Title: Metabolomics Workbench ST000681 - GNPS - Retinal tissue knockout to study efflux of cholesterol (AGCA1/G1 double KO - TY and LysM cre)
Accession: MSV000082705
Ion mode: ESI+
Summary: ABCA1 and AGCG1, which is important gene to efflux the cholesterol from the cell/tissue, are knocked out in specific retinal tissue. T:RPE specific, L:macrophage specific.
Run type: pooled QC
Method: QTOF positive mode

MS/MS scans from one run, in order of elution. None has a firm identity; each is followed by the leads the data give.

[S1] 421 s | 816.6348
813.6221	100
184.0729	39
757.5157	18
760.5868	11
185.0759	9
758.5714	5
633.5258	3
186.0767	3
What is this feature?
Tentative composition C45H88N2O8P+. The selected precursor is its M+1 isotope peak.

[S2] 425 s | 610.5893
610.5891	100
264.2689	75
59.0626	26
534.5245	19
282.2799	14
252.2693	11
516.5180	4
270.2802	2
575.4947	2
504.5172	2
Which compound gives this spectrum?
Reads as inorganic or metal-containing ion. This scan alone may not settle the call. Estimated probability 0.78.

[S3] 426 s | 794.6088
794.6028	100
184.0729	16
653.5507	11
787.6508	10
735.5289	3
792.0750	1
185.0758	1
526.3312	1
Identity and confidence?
Likely formula C46H84NO7P ([M+H]+, ion C46H85NO7P+). Class: Glycerophospholipids. Estimated probability 0.80.
Annotated peaks: 794.6028: C46H85NO7P+ precursor | 735.5289: C43H76O7P+ (loss of C3H9N) | 184.0729: C5H15NO4P+

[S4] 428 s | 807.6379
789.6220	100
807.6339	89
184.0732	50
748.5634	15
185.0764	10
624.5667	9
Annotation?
A weak lead: SM 42:5;O2, C47H87N2O6P, [M+H]+. Estimated probability 0.64.
Annotated peaks: 807.6339: C47H88N2O6P+ precursor | 789.6220: C47H86N2O5P+ (loss of H2O) | 748.5634: C44H79NO6P+ (loss of C3H9N) | 184.0732: C5H15NO4P+

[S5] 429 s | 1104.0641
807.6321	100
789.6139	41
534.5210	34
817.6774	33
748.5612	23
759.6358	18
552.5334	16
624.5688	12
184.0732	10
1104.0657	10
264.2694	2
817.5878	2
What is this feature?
Tentative composition C70H139N2O6+. This scan alone may not settle the call. Much of the strong signal is not assigned to this ion.

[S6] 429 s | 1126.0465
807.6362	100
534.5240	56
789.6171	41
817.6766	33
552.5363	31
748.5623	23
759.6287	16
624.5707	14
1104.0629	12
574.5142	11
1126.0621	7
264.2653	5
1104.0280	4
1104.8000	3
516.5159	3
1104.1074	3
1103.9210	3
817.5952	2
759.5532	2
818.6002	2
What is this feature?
Tentative composition C70H138N2NaO6+. Another ion of the same compound would help confirm this. Much of the strong signal is not assigned to this ion.

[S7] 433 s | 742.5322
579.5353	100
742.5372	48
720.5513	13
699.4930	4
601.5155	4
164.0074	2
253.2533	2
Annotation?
Ranked ion formulas (unconfirmed): C39H78NNaO8P+ 0.19. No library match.

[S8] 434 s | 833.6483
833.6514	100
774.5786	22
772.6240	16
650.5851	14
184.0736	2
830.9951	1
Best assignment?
Likely the lipid SM 42:3;O2 (C47H91N2O6P, [M+Na]+). This scan alone may not settle the call. Estimated probability 0.74.
Annotated peaks: 833.6514: C47H91N2NaO6P+ precursor | 774.5786: C44H82NNaO6P+ (loss of C3H9N)
